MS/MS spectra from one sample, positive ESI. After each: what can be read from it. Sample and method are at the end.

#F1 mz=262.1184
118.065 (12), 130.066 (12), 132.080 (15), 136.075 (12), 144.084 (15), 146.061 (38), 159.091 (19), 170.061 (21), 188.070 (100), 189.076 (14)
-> Tentatively Glycyl-tryptophan, NCC(=O)NC(Cc1c[nH]c2ccccc12)C(=O)O or a related isomer (C13H15N3O3, [M+H]+). (p = 0.68). tR 1.6 min.
Chance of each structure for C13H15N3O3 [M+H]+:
  Glycyl-tryptophan, NCC(=O)NC(Cc1c[nH]c2ccccc12)C(=O)O (68%)
  none of these (32%)

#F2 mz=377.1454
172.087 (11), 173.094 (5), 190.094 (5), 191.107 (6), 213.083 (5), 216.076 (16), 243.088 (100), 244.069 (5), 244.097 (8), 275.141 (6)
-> Assigned ions: 275.141 C15H19N2O3+, 244.097 C14H14NO3+, 216.076 C11H10N3O2+, 213.083 C4H13N4O6+, 191.107 C12H15O2+, 172.087 C10H10N3+. Likely Riboflavin, Cc1cc2nc3c(=O)[nH]c(=O)nc-3n(CC(O)C(O)C(O)CO)c2cc1C (C17H20N4O6, [M+H]+). (p = 0.74). tR 2.6 min.
Chance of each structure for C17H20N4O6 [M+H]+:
  Riboflavin, Cc1cc2nc3c(=O)[nH]c(=O)nc-3n(CC(O)C(O)C(O)CO)c2cc1C (74%)
  Cc1cc2nc(-c3nnco3)c(=O)n(CC(O)C(O)C(O)CO)c2cc1C (9%)
  Cc1cc2nc3[nH]c(=O)n(CC(O)C(O)C(O)CO)c(=O)c3nc2cc1C (4%)
  none of these (13%)

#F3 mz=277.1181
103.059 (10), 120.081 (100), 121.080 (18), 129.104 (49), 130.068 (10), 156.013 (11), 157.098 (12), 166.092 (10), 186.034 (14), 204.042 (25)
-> Peaks explained: 157.098 C7H13N2O2+, 129.104 C6H13N2O+, 120.081 C8H10N+. Best ion formula, uncertain: C14H17N2O4+. Class: Carboxylic acids and derivatives. (p = 0.68). tR 2.7 min.

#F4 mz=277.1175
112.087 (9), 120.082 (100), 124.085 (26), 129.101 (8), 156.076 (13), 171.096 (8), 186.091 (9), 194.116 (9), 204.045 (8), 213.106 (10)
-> Fragments: 186.091 C12H12NO+, 120.082 C8H10N+. C14H17N2O4+; most likely C14H16N2O4 as [M+H]+. No structure assigned. (p = 0.74). tR 2.8 min.
Chance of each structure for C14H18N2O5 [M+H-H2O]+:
  Glutamylphenylalanine, NC(CCC(=O)NC(Cc1ccccc1)C(=O)O)C(=O)O (12%)
  Aspartame, COC(=O)C(Cc1ccccc1)NC(=O)C(N)CC(=O)O (6%)
  none of these (82%)

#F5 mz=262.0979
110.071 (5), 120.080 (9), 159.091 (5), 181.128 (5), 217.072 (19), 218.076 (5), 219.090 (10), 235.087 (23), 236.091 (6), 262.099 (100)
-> Best ion formula, uncertain: C16H12N3O+. tR 2.9 min.

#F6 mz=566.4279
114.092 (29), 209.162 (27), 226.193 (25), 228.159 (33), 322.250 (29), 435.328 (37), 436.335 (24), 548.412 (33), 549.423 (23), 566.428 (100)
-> C30H56N5O5+; most likely C30H55N5O5 as [M+H]+. No structure assigned. This scan alone may not settle the call. (p = 0.79). tR 3.3 min.
Chance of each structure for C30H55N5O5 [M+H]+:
  O=C1CCCCCNC(=O)CCCCCNC(=O)CCCCCNC(=O)CCCCCNC(=O)CCCCCN1 (32%)
  none of these (68%)

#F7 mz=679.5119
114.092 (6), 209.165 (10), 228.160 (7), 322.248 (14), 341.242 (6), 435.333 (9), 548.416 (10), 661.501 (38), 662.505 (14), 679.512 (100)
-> Main product ions: 661.501 C36H65N6O5+, 209.165 C12H21N2O+. Best ion formula, uncertain: C36H67N6O6+. (p = 0.81). tR 3.4 min.

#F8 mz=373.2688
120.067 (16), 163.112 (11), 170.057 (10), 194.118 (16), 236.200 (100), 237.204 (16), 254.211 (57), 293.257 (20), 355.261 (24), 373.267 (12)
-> Best ion formula, uncertain: C19H37N2O5+. This scan alone may not settle the call. (p = 0.65). tR 3.4 min.
Chance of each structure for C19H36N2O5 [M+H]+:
  Lipoxamycin, CC(C)CCCC(=O)CCCCCCC(=O)CCN(O)C(=O)C(N)CO (24%)
  CCCCCCCCCCCCCC(=O)NCC(=O)NC(CO)C(=O)O (9%)
  2-amino-N-(3,10-dioxohexadecyl)-N,3-dihydroxypropanamide, CCCCCCC(=O)CCCCCCC(=O)CCN(O)C(=O)C(N)CO (3%)
  none of these (64%)

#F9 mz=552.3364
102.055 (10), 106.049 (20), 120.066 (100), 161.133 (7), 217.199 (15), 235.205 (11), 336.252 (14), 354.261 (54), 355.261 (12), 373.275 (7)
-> Best ion formula, uncertain: C26H50NO11+. This scan alone may not settle the call. (p = 0.76). tR 3.8 min.

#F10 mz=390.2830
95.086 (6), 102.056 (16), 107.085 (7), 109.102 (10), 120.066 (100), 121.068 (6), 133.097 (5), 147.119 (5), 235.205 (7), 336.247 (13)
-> Fragment formulas: 120.066 C4H10NO3+, 109.102 C8H13+, 107.085 C8H11+, 102.056 C4H8NO2+. C20H40NO6+; most likely C20H39NO6 as [M+H]+. No structure assigned. (p = 0.82). tR 4.0 min.

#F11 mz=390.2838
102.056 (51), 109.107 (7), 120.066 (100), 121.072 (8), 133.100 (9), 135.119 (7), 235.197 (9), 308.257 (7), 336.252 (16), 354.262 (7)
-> C20H40NO6+; most likely C20H39NO6 as [M+H]+. No structure assigned. (p = 0.82). tR 4.0 min.

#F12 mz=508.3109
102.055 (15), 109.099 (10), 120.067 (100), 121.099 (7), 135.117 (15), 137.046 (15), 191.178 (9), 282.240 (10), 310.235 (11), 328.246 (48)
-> Best ion formula, uncertain: C24H46NO10+. (p = 0.82). tR 4.0 min.
Chance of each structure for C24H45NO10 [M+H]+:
  Broussonetine A, O=C(CCCO)CCCCCCCCCC1NC(CO)C(O)C1OC1OC(CO)C(O)C(O)C1O (15%)
  Broussonetine B, O=C(CCCCO)CCCCCCCCC1NC(CO)C(O)C1OC1OC(CO)C(O)C(O)C1O (11%)
  O=C(O)CC(CCCCCCCCCC1CCC(O)C(CO)N1)OC1OC(CO)C(O)C(O)C1O (4%)
  none of these (70%)

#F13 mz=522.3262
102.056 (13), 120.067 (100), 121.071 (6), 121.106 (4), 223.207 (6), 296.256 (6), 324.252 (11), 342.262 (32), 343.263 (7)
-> C25H48NO10+; most likely C25H47NO10 as [M+H]+. No structure assigned. (p = 0.82). tR 4.2 min.

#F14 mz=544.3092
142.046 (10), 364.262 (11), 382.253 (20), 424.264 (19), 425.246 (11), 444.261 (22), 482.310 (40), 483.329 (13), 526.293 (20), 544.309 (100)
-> C25H47NNaO10+; most likely C25H47NO10 as [M+Na]+. No structure assigned. This ion alone may not settle the call. (p = 0.74). tR 4.2 min.

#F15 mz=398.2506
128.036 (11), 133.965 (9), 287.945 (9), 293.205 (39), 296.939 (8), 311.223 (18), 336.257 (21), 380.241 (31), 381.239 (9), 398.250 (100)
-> Composition C19H37NNaO6+; not identified further. This ion alone may not settle the call. tR 4.3 min.

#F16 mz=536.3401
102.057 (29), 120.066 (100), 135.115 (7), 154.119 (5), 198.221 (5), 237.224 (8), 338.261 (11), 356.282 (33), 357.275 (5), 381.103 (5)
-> Fragment formulas: 356.282 C20H38NO4+, 120.066 C4H10NO3+, 102.057 C4H8NO2+. C26H50NO10+; most likely C26H49NO10 as [M+H]+. No structure assigned. (p = 0.72). tR 4.5 min.

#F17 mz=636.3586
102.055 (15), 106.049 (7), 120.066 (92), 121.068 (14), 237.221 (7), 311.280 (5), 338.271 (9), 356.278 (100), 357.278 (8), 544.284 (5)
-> C30H54NO13+; most likely C30H53NO13 as [M+H]+. No structure assigned. (p = 0.84). tR 4.6 min.

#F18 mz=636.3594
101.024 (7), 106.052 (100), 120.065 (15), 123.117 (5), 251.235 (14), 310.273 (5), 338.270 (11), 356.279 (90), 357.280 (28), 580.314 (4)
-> Best ion formula, uncertain: C30H54NO13+. tR 4.7 min.

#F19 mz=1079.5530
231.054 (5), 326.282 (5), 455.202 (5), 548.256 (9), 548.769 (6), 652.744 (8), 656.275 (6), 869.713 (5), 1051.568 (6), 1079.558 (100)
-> Best ion formula, uncertain: C49H76N12NaO14+. This ion alone may not settle the call. tR 4.8 min.

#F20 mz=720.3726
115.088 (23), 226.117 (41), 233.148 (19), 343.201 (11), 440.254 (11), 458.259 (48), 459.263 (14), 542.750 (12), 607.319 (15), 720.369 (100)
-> Fragments with one fitting formula: 115.088 C5H11N2O+. tR 5.1 min.

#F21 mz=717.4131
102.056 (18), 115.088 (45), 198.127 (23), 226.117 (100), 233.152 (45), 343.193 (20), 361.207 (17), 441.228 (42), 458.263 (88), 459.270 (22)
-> Fragments with one fitting formula: 115.088 C5H11N2O+, 102.056 C4H8NO2+. tR 5.1 min.

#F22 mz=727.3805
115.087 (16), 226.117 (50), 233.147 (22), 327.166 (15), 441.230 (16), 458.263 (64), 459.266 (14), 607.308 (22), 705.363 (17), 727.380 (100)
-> Fragments with one fitting formula: 115.087 C5H11N2O+. tR 5.3 min.

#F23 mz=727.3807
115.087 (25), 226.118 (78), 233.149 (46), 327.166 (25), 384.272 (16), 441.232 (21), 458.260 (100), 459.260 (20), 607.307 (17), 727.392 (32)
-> Fragments with one fitting formula: 115.087 C5H11N2O+. tR 5.3 min.

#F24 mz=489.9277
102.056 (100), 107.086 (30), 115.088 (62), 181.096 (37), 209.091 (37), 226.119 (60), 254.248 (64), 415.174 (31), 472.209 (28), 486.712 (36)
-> Fragments with one fitting formula: 107.086 C8H11+, 102.056 C4H8NO2+. tR 5.5 min.

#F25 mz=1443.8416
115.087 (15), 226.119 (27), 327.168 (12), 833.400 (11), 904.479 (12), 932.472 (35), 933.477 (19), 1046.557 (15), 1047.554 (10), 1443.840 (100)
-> Peaks explained: 226.119 C10H16N3O3+, 115.087 C5H11N2O+. Tentatively Lyngbyacyclamide A, CCCCCCCC1CC(=O)NC(C(C)C)C(=O)NC(C(O)C(C)C)C(=O)NC(CCO)C(=O)NC(CC(C)C)C(=O)NC(CCC(N)=O)C(=O)N(C)C(C(C)CC)C(=O)NC(C(O)C(N)=O)C(=O)NC(C(C)O)C(=O)N2CCCC2C(=O)NC(Cc2ccccc2)C(=O)NC(C(C)O)C(=O)N1 or a related isomer (C69H114N14O19, [M+H]+). (p = 0.50). tR 5.7 min.

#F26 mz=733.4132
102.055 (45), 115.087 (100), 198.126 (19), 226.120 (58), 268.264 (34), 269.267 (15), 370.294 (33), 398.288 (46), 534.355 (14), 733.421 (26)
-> Fragments with one fitting formula: 115.087 C5H11N2O+, 102.055 C4H8NO2+. tR 5.7 min.

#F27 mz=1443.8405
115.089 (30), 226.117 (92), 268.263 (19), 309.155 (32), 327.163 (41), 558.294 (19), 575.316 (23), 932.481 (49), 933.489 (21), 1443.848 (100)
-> C69H115N14O19+; most likely C69H114N14O19 as [M+H]+. No structure assigned. This scan alone may not settle the call. (p = 0.73). tR 5.7 min.

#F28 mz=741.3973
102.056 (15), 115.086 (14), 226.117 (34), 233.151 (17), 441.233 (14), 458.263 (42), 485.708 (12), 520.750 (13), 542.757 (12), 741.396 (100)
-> Fragments with one fitting formula: 115.086 C5H11N2O+, 102.056 C4H8NO2+. tR 5.7 min.

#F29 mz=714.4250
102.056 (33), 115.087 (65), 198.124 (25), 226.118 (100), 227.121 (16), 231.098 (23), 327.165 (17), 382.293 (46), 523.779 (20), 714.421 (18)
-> Fragments with one fitting formula: 115.087 C5H11N2O+, 102.056 C4H8NO2+. tR 6.0 min.

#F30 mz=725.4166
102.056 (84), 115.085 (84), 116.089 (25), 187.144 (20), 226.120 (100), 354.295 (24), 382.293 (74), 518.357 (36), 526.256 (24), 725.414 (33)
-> Fragments with one fitting formula: 102.056 C4H8NO2+. tR 6.0 min.

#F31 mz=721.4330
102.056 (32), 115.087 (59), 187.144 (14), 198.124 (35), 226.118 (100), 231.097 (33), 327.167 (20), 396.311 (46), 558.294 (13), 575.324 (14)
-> Fragments with one fitting formula: 115.087 C5H11N2O+, 102.056 C4H8NO2+. tR 6.3 min.

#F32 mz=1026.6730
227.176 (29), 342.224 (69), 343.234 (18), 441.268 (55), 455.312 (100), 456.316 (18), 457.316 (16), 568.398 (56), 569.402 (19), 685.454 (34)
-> Tentatively CC(C)CCCCCCCC(O)CC(=O)NC(CCC(=O)O)C(=O)NC(CC(C)C)C(=O)NC(CC(C)C)C(=O)NC(C(=O)NC(CC(=O)O)C(=O)NC(CC(C)C)C(=O)NC(CC(C)C)C(=O)O)C(C)C or a related isomer (C51H91N7O14, [M+H]+). (p = 0.51). tR 6.7 min.
Chance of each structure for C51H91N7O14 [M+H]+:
  CC(C)CCCCCCCC(O)CC(=O)NC(CCC(=O)O)C(=O)NC(CC(C)C)C(=O)NC(CC(C)C)C(=O)NC(C(=O)NC(CC(=O)O)C(=O)NC(CC(C)C)C(=O)NC(CC(C)C)C(=O)O)C(C)C (31%)
  none of these (69%)

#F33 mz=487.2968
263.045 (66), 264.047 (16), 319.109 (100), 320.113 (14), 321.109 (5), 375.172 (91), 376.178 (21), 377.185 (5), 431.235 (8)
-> Assigned ions: 375.172 C21H28O4P+, 319.109 C17H20O4P+, 263.045 C13H12O4P+. Tentatively CC(C)(C)c1cc2c(c(C(C)(C)C)c1)OP(=O)(O)Oc1c(cc(C(C)(C)C)cc1C(C)(C)C)C2 (C29H43O4P, [M+H]+). (p = 0.57). tR 6.9 min.
Chance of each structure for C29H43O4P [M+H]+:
  CC(C)(C)c1cc2c(c(C(C)(C)C)c1)OP(=O)(O)Oc1c(cc(C(C)(C)C)cc1C(C)(C)C)C2 (57%)
  none of these (43%)

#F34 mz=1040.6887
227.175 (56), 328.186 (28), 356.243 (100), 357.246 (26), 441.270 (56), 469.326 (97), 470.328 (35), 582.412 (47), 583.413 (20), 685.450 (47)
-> Tentatively CC(C)CCCCCCCCC(O)CC(=O)NC(CCC(=O)O)C(=O)NC(CC(C)C)C(=O)NC(CC(C)C)C(=O)NC(C(=O)NC(CC(=O)O)C(=O)NC(CC(C)C)C(=O)NC(CC(C)C)C(=O)O)C(C)C or a related isomer (C52H93N7O14, [M+H]+). (p = 0.51). tR 6.9 min.
Chance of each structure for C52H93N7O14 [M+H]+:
  CC(C)CCCCCCCCC(O)CC(=O)NC(CCC(=O)O)C(=O)NC(CC(C)C)C(=O)NC(CC(C)C)C(=O)NC(C(=O)NC(CC(=O)O)C(=O)NC(CC(C)C)C(=O)NC(CC(C)C)C(=O)O)C(C)C (10%)
  Gageostatin A, CCC(C)CCCCCCCC(O)CC(=O)NC(CCC(=O)O)C(=O)NC(CC(C)C)C(=O)NC(CC(C)C)C(=O)NC(C(=O)NC(CC(=O)O)C(=O)NC(CC(C)C)C(=O)NC(CC(C)C)C(=O)O)C(C)C (8%)
  CCCCCCCCCCCC(O)CC(=O)NC(CCC(=O)O)C(=O)NC(CC(C)C)C(=O)NC(CC(C)C)C(=O)NC(C(=O)NC(CC(=O)O)C(=O)NC(CC(C)C)C(=O)NC(CC(C)C)C(=O)O)C(C)C (7%)
  none of these (75%)

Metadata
Source: Bacillus subtilis
Mass spectrometer: maXis
Strain: EA-CB0015
Genotype: morphotype T
Project: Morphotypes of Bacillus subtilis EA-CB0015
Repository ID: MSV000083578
